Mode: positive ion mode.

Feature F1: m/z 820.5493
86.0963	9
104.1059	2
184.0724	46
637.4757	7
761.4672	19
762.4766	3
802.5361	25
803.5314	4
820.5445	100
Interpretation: Precursor loses H2O to 802.5361. By mass alone: 104.1059 C5H14NO+, 86.0963 C5H12N+.

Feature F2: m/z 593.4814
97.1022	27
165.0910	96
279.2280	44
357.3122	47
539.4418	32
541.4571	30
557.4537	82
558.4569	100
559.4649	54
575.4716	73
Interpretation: Precursor loses H2O to 575.4716. By mass alone: 97.1022 C7H13+.

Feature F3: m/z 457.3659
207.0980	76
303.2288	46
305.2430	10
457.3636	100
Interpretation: Tentative formulas, best first: C25H49N2O5+ (score 0.29, explains 67%).

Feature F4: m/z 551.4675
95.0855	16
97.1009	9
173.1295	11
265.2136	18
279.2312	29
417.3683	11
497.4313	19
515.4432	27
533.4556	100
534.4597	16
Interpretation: Ion formula probably C34H63O5+.
Annotated peaks: m/z 533.4556 C34H61O4+ | m/z 515.4432 C34H59O3+ | m/z 497.4313 C34H57O2+ | m/z 279.2312 C18H31O2+ | m/z 265.2136 C17H29O2+ | m/z 97.1009 C7H13+ | m/z 95.0855 C7H11+

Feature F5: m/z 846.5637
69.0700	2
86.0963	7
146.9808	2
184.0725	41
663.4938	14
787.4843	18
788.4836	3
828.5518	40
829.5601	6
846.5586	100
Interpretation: Precursor loses H2O to 828.5518, C3H9N to 787.4843. By mass alone: 86.0963 C5H12N+.

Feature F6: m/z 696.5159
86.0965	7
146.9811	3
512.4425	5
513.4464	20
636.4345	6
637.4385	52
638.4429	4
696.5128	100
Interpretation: Precursor loses C3H9N to 637.4385. By mass alone: 86.0965 C5H12N+.

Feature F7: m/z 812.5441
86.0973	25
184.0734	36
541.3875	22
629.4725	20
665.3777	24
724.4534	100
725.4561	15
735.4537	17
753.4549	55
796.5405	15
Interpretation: Ion formula probably C44H79NO10P+. This spectrum alone may not be enough to confirm it.
Annotated peaks: m/z 735.4537 C41H68O9P+ | m/z 724.4534 C39H67NO9P+ | m/z 184.0734 C5H15NO4P+ | m/z 86.0973 C5H12N+

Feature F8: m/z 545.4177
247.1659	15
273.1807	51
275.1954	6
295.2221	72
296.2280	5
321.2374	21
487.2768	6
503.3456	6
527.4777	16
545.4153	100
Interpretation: Tentative formulas, best first: C29H57N2O7+ (score 0.08, explains 74%).

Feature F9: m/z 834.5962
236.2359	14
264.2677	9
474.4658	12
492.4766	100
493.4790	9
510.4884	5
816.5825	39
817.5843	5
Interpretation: A weak lead: Hex2Cer 32:1;O2, C44H83NO13, [M+H]+.
Annotated peaks: m/z 816.5825 C44H82NO12+ | m/z 510.4884 C32H64NO3+ | m/z 492.4766 C32H62NO2+ | m/z 474.4658 C32H60NO+ | m/z 264.2677 C18H34N+ | m/z 236.2359 C16H30N+

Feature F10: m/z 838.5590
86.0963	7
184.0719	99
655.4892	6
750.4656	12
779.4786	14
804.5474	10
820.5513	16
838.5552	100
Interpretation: C46H81NO10P+; most likely C46H80NO10P as [M+H]+. No structure assigned. Likely class: Glycerophospholipids.
Annotated peaks: m/z 838.5552 C46H81NO10P+ precursor | m/z 820.5513 C46H79NO9P+ | m/z 779.4786 C43H72O10P+ | m/z 750.4656 C41H69NO9P+ | m/z 184.0719 C5H15NO4P+ | m/z 86.0963 C5H12N+

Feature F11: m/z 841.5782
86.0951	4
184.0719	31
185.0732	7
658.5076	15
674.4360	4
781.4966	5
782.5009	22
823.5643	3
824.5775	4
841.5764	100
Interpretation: Precursor loses C3H9N to 782.5009. By mass alone: 86.0951 C5H12N+.

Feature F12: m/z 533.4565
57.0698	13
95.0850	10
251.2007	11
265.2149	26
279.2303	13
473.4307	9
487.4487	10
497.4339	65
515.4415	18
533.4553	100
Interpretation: Ion formula probably C34H61O4+.
Annotated peaks: m/z 533.4553 C34H61O4+ precursor | m/z 515.4415 C34H59O3+ | m/z 497.4339 C34H57O2+ | m/z 487.4487 C33H59O2+ | m/z 473.4307 C32H57O2+ | m/z 279.2303 C18H31O2+ | m/z 265.2149 C17H29O2+ | m/z 251.2007 C16H27O2+ | m/z 95.0850 C7H11+ | m/z 57.0698 C4H9+

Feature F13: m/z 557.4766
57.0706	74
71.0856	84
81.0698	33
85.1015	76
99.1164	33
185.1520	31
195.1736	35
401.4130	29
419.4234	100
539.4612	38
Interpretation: Ion formula probably C33H65O6+.
Annotated peaks: m/z 419.4234 C29H55O+ | m/z 195.1736 C13H23O+ | m/z 185.1520 C11H21O2+ | m/z 99.1164 C7H15+ | m/z 85.1015 C6H13+ | m/z 81.0698 C6H9+ | m/z 71.0856 C5H11+ | m/z 57.0706 C4H9+
Candidates for C33H64O6 [M+H]+, with the chance of each: 2-[2-(2-dodecanoyloxypropoxy)propoxy]propyl dodecanoate, CCCCCCCCCCCC(=O)OCC(C)OCC(C)OCC(C)OC(=O)CCCCCCCCCCC: 0.07 | CCCCCCCCCCCCCC(=O)OCC(CO)(CO)COC(=O)CCCCCCCCCCCCC: 0.05 | something else: 0.88

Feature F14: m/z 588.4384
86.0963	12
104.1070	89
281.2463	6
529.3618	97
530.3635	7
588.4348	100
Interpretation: Likely the lipid LPC O-22:0 (C30H64NO6P, [M+Na]+).
Annotated peaks: m/z 588.4348 C30H64NNaO6P+ precursor | m/z 529.3618 C27H55NaO6P+ | m/z 104.1070 C5H14NO+ | m/z 86.0963 C5H12N+

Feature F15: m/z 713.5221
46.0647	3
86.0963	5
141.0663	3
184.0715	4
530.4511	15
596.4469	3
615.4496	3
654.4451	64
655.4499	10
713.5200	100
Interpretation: Precursor loses C3H9N to 654.4451. By mass alone: 86.0963 C5H12N+, 46.0647 C2H8N+.

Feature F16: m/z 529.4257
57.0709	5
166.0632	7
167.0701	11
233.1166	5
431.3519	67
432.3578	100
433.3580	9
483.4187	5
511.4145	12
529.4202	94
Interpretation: Precursor loses H2O to 511.4145. By mass alone: 57.0709 C4H9+.

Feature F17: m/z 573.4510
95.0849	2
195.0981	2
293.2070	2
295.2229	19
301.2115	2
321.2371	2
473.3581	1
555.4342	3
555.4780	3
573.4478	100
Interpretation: By mass alone: 95.0849 C7H11+.

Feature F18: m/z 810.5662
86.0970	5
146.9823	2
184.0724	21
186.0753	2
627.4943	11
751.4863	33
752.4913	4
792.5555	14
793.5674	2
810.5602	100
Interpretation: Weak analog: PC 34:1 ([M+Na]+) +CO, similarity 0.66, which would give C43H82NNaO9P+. Precursor loses H2O to 792.5555. By mass alone: 86.0970 C5H12N+.

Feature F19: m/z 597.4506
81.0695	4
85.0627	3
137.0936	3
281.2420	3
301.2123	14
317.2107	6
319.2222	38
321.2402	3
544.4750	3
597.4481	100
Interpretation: By mass alone: 81.0695 C6H9+.

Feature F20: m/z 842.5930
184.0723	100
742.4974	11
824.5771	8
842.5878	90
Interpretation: A weak lead: PC O-38:5;O3, C46H84NO10P, [M+H]+.
Annotated peaks: m/z 842.5878 C46H85NO10P+ precursor | m/z 824.5771 C46H83NO9P+ | m/z 742.4974 C40H73NO9P+ | m/z 184.0723 C5H15NO4P+

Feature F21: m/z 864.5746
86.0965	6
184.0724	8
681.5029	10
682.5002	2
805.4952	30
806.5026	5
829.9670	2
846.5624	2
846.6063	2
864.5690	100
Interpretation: Ion formula probably C46H84NNaO10P+.
Annotated peaks: m/z 864.5690 C46H84NNaO10P+ precursor | m/z 846.5624 C46H82NNaO9P+ | m/z 806.5026 C43H76NaO10P+• | m/z 805.4952 C43H75NaO10P+ | m/z 86.0965 C5H12N+

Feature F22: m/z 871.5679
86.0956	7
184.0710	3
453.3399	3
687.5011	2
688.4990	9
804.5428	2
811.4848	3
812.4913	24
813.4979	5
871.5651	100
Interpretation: Precursor loses C3H9N to 812.4913. By mass alone: 86.0956 C5H12N+.

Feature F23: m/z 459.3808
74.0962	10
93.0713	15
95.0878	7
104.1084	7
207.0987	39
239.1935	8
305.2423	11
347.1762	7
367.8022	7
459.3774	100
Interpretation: By mass alone: 74.0962 C4H12N+.

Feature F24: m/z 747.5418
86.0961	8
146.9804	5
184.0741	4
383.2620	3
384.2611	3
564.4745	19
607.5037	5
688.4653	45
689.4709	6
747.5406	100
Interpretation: Likely the lipid SM 36:4;O2 (C41H77N2O6P, [M+Na]+).
Annotated peaks: m/z 747.5406 C41H77N2NaO6P+ precursor | m/z 688.4653 C38H68NNaO6P+ | m/z 86.0961 C5H12N+

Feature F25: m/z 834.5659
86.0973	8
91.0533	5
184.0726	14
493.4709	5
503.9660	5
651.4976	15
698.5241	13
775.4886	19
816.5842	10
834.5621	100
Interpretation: Ion formula probably C45H82NNaO9P+.
Annotated peaks: m/z 834.5621 C45H82NNaO9P+ precursor | m/z 775.4886 C42H73NaO9P+ | m/z 91.0533 C7H7+ | m/z 86.0973 C5H12N+

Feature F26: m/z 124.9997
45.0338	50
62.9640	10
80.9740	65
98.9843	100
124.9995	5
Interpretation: C2H6O4P+; most likely C2H5O4P as [M+H]+. No structure assigned.
Annotated peaks: m/z 124.9995 C2H6O4P+ precursor | m/z 98.9843 H4O4P+ | m/z 80.9740 H2O3P+ | m/z 45.0338 C2H5O+
Candidates, with the chance of each: O=P1(O)OCCO1 as [M+H]+: 0.39 | 2-Hydroxyethyl phosphate, O=P(O)(O)OCCO as [M+H-H2O]+: 0.08 | something else: 0.53

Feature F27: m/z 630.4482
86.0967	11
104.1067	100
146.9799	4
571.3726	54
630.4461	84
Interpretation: A weak lead: LPC 24:0, C32H66NO7P, [M+Na]+.
Annotated peaks: m/z 630.4461 C32H66NNaO7P+ precursor | m/z 571.3726 C29H57NaO7P+ | m/z 104.1067 C5H14NO+ | m/z 86.0967 C5H12N+

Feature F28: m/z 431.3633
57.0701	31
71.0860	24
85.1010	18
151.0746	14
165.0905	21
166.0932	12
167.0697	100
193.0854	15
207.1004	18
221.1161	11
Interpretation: By mass alone: 85.1010 C6H13+, 71.0860 C5H11+, 57.0701 C4H9+.

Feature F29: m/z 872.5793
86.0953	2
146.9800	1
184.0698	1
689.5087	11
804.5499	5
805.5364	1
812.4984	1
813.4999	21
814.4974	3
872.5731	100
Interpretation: Likely the lipid PC 40:6;O (C48H84NO9P, [M+Na]+). Another ion of the same compound would help confirm this.
Annotated peaks: m/z 872.5731 C48H84NNaO9P+ precursor | m/z 814.4974 C44H74NNaO9P+ | m/z 813.4999 C45H75NaO9P+ | m/z 86.0953 C5H12N+

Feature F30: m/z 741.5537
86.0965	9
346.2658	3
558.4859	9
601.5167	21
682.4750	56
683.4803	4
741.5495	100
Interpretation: C39H79N2NaO7P+; most likely C39H79N2O7P as [M+Na]+. No structure assigned. Likely class: Sphingolipids.
Annotated peaks: m/z 741.5495 C39H79N2NaO7P+ precursor | m/z 682.4750 C36H70NNaO7P+ | m/z 86.0965 C5H12N+

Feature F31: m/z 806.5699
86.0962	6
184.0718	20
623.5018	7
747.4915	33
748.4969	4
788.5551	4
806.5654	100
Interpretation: Likely the lipid PC 36:3 (C44H82NO8P, [M+Na]+).
Annotated peaks: m/z 806.5654 C44H82NNaO8P+ precursor | m/z 788.5551 C44H80NNaO7P+ | m/z 747.4915 C41H73NaO8P+ | m/z 86.0962 C5H12N+

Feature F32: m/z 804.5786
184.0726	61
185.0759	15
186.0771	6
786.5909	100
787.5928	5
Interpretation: Ion formula probably C43H83NO10P+. Some main peaks are unassigned, so the spectrum may be mixed.

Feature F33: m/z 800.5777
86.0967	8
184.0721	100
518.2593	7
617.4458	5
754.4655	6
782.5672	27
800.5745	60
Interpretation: Likely the lipid PC 36:3;O (C44H82NO9P, [M+H]+).
Annotated peaks: m/z 800.5745 C44H83NO9P+ precursor | m/z 782.5672 C44H81NO8P+ | m/z 184.0721 C5H15NO4P+ | m/z 86.0967 C5H12N+

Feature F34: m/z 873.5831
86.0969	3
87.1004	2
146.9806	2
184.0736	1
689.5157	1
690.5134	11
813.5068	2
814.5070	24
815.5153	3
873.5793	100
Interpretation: Precursor loses C3H9N to 814.5070. By mass alone: 86.0969 C5H12N+.

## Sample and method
Organism or sample type: Homo sapiens
Acquired on: 6545 Q-TOF LC/MS
Project: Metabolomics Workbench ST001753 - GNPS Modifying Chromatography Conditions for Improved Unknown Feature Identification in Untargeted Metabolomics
Tags: GNPS
